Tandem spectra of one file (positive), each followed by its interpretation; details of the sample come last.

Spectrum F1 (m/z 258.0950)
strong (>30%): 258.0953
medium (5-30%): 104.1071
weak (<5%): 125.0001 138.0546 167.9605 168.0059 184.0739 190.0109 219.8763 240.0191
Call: Tentatively Methyl 2-acetamido-2-deoxy-glucopyranoside, COC1OC(CO)C(O)C(O)C1NC(C)=O or a related isomer (C9H17NO6, [M+Na]+). Likely class: Organooxygen compounds. This ion alone may not settle the call. (p = 0.57). It comes off at 5.8 min.
Peak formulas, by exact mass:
- m/z 258.0953 C9H17NNaO6+ (precursor)
- m/z 138.0546 C7H8NO2+
- m/z 104.1071 C5H14NO+

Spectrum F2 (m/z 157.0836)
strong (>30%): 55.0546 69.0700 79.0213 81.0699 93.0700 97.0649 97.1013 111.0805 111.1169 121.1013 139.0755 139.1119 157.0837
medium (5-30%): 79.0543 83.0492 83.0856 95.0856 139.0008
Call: C6H14NaO3+; most likely C6H14O3 as [M+Na]+. No structure assigned. It comes off at 5.8 min.

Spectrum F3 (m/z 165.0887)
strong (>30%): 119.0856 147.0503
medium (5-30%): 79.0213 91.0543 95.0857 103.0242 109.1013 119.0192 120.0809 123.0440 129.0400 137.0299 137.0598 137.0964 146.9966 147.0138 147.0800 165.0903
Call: Ion formula probably C10H13O2+. It comes off at 5.8 min.

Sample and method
Listed for the study as a whole: Synechococcus, environmental samples
Acquired on: Q Exactive HF
Preparation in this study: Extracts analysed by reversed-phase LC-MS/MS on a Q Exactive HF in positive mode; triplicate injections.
Method: positive mode LC-MS/MS, Q Exactive HF
Title: DOM Interlab-LCMS 2021 - Lab24
MassIVE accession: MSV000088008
